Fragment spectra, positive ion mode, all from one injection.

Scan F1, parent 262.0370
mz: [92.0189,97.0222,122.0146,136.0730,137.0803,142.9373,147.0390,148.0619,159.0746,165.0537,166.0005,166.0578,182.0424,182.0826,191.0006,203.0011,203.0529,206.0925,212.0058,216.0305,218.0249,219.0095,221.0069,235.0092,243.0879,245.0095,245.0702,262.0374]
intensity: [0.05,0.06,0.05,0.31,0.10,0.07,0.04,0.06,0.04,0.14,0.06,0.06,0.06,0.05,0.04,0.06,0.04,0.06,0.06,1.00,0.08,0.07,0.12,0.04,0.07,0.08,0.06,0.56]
label: [null,null,null,null,null,null,null,null,null,"C9H9O3+ (H3NO3S lost)",null,null,"C8H8NO4+ (CH4O2S lost)",null,null,"C7H7O5S+ (C2H5NO lost)",null,null,null,"C8H10NO4S+ (CH2O2 lost)",null,null,null,null,null,"C9H9O6S+ (NH3 lost)",null,"C9H12NO6S+ precursor"]
ID: [M+H]+ of C9H11NO6S; best candidate, uncertain: tyrosine O-sulfate, NC(Cc1ccc(OS(=O)(=O)O)cc1)C(=O)O. Class: Carboxylic acids and derivatives. Elutes at 0.4 min.
Ranked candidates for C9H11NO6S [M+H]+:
  tyrosine O-sulfate, NC(Cc1ccc(OS(=O)(=O)O)cc1)C(=O)O, p=0.69
  not listed, p=0.31

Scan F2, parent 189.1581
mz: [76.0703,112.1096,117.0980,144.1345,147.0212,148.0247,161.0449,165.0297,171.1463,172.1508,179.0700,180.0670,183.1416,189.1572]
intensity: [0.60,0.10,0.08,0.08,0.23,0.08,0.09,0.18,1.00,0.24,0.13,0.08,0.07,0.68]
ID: Best ion formula, uncertain: C9H21N2O2+. This scan alone may not settle the call. Elutes at 0.2 min.

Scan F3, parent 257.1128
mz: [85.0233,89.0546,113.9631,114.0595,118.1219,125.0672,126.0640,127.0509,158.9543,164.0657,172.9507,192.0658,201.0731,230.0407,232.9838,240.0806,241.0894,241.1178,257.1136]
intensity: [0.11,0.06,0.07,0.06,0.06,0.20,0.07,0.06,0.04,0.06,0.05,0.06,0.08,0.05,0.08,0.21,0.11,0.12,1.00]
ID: Best ion formula, uncertain: C11H17N2O5+. This scan alone may not settle the call. Elutes at 0.5 min.

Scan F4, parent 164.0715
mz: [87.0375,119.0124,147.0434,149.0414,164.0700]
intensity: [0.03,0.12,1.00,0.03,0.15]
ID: Neutral losses: NH3 to 147.0434, C2H7N to 119.0124. Candidate ion formulas, none certain: C9H10NO2+, score 0.79. If right, neutral C9H9NO2, [M+H]+. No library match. Elutes at 0.5 min.

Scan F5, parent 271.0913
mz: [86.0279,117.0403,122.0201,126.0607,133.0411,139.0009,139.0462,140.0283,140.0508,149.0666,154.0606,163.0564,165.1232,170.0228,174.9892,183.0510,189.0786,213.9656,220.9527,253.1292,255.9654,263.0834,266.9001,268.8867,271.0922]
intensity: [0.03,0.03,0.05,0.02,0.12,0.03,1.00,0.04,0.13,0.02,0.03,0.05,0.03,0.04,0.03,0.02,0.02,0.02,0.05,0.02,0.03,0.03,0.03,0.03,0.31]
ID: Ion C11H15N2O6+, likely [M+H]+ of C11H14N2O6; structure open. This scan alone may not settle the call. Elutes at 0.5 min.
Ranked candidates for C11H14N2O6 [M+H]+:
  1 Beta-ribofuranosylpyridin-4-one 3-carboxamide, NC(=O)c1cn(C2OC(CO)C(O)C2O)ccc1=O, p=0.13
  NC(=O)c1cccn(C2OC(CO)C(O)C2O)c1=O, p=0.05
  not listed, p=0.82

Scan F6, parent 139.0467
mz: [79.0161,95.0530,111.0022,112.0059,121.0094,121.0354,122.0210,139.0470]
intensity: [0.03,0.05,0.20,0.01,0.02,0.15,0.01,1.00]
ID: Ion formula C4H8N2NaO2+; adduct and structure open. This scan alone may not settle the call. Elutes at 0.3 min.

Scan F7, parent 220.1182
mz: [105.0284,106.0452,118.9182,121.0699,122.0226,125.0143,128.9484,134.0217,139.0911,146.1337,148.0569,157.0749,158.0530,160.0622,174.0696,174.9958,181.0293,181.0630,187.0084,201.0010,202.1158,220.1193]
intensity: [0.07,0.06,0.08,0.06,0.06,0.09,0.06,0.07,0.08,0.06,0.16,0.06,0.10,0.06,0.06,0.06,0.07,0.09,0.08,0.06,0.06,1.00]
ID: Ion formula C10H14N5O+; adduct and structure open. This scan alone may not settle the call. Elutes at 0.4 min.

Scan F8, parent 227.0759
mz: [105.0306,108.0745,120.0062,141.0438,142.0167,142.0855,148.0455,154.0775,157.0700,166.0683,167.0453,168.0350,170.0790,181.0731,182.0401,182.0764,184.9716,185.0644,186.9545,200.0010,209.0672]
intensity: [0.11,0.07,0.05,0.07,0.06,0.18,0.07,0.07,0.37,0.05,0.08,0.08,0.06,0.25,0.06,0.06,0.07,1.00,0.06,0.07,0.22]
label: ["C2H5N2O3+",null,null,null,null,null,null,null,"C5H9N4O2+ (C3H2O2 lost)",null,"C7H7N2O3+ (CH4N2O lost)",null,null,"C7H9N4O2+ (CH2O2 lost)",null,null,null,"C6H9N4O3+ (C2H2O lost)",null,null,"C8H9N4O3+ (H2O lost)"]
ID: [M+H]+ of C8H10N4O4; best candidate, uncertain: 5-Acetylamino-6-formylamino-3-methyluracil, CC(=O)Nc1c(NC=O)[nH]c(=O)n(C)c1=O. Elutes at 0.4 min.
Ranked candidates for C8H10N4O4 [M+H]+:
  5-Acetylamino-6-formylamino-3-methyluracil, CC(=O)Nc1c(NC=O)[nH]c(=O)n(C)c1=O, p=0.52
  not listed, p=0.48

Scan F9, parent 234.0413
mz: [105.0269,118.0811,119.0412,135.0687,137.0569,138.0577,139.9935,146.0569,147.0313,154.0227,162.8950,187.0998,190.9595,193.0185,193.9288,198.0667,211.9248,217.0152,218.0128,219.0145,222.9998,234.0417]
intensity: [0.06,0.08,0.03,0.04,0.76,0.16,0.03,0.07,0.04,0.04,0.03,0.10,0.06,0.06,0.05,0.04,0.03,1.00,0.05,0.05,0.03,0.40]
label: [null,null,null,null,null,null,null,null,null,null,null,null,null,null,null,null,null,"C8H9O5S+ (NH3 lost)","C7H8NO5S+ (CH4 lost)",null,null,"C8H12NO5S+ precursor"]
ID: Ion formula C8H12NO5S+; adduct and structure open. Class: Organic sulfuric acids and derivatives. This scan alone may not settle the call. Elutes at 0.4 min.

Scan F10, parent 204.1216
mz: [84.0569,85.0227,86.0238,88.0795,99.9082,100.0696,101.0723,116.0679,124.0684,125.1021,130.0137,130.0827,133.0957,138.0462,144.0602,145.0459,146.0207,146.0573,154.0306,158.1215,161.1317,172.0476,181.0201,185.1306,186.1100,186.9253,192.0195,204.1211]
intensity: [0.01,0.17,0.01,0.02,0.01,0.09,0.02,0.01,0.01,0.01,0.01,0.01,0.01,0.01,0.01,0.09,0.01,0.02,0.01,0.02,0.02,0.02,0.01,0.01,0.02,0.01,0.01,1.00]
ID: Ion formula C9H18NO4+; adduct and structure open. This scan alone may not settle the call. Elutes at 0.3 min.

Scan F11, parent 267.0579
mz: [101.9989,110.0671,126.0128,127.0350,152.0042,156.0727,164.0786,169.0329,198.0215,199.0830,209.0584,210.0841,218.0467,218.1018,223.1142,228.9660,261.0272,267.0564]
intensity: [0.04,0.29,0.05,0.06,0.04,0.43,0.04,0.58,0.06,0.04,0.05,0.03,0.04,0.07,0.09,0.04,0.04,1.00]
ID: Ion formula C9H12N2NaO6+; adduct and structure open. Another ion of the same compound would help confirm this. Elutes at 0.3 min.

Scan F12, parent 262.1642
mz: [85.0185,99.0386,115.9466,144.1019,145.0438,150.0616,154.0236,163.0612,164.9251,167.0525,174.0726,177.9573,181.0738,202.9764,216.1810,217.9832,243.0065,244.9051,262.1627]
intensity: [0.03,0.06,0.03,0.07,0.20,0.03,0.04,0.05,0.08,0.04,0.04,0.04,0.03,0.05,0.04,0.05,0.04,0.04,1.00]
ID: Best ion formula, uncertain: C12H24NO5+. This scan alone may not settle the call. Elutes at 0.5 min.

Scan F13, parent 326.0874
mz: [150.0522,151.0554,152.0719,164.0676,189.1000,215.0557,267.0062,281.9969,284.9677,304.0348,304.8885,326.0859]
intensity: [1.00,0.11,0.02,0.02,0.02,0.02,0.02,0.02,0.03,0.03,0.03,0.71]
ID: Ion formula C14H16NO8+; adduct and structure open. Class: Organooxygen compounds. This scan alone may not settle the call. Elutes at 0.5 min.

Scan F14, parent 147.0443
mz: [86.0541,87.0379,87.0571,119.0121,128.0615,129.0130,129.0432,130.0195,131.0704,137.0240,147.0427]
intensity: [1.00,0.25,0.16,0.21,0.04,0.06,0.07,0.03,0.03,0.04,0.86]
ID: Best ion formula, uncertain: C9H7O2+. Another ion of the same compound would help confirm this. Much of the strong signal is not assigned to this ion. Elutes at 0.5 min.

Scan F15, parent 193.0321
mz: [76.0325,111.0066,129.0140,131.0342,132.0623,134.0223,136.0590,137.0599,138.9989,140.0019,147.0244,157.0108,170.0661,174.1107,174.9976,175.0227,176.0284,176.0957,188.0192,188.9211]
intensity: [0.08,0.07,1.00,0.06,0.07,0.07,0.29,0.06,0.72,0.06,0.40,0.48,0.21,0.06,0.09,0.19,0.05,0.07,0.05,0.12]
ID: Ion formula C6H9O7+; adduct and structure open. This scan alone may not settle the call. Elutes at 0.4 min.

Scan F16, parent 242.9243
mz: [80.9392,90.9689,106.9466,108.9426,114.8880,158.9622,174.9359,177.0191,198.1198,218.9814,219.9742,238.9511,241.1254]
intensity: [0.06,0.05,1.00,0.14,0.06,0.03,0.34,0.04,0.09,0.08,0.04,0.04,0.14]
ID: Likely inorganic or metal-containing ion. Elutes at 0.2 min.

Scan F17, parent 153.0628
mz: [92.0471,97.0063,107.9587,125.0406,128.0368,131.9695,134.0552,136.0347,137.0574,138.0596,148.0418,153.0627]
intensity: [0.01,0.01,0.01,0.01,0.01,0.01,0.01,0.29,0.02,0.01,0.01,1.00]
label: [null,null,null,null,null,null,null,"C5H7NNaO2+ (NH3 lost)",null,null,null,"C5H10N2NaO2+ precursor"]
ID: Best ion formula, uncertain: C5H10N2NaO2+. This scan alone may not settle the call. Elutes at 0.4 min.

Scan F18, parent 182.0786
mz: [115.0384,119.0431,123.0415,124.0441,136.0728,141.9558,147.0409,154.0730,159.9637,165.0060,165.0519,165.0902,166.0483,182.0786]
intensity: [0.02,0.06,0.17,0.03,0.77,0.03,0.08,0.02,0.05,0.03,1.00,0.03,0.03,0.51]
label: [null,null,"C5H8NaO2+ (C2H5NO lost)",null,"C6H11NNaO+ (CH2O2 lost)",null,null,null,null,null,"C7H10NaO3+ (NH3 lost)",null,null,"C7H13NNaO3+ precursor"]
ID: Best ion formula, uncertain: C7H13NNaO3+. This scan alone may not settle the call. Elutes at 0.4 min.

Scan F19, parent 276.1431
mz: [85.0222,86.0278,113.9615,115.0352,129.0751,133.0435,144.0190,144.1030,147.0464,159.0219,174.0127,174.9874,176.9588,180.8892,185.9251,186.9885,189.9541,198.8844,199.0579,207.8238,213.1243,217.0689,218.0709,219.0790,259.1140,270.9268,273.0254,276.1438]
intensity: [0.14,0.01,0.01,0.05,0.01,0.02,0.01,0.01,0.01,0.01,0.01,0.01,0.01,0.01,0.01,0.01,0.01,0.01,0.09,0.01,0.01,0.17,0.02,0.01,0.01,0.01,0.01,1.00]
label: [null,null,null,null,null,null,null,null,null,null,null,null,null,null,null,null,null,null,"C9H11O5+ (C3H11NO lost)",null,null,"C9H13O6+ (C3H9N lost)",null,null,"C12H19O6+ (NH3 lost)",null,null,"C12H22NO6+ precursor"]
ID: Best ion formula, uncertain: C12H22NO6+. Class: Fatty Acyls. Elutes at 0.5 min.

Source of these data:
Organism or sample type: Homo sapiens
MS platform: maXis
Study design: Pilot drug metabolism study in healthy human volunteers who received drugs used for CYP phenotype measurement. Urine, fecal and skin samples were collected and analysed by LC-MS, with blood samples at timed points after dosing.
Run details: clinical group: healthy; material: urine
Title: DrugMetabolism
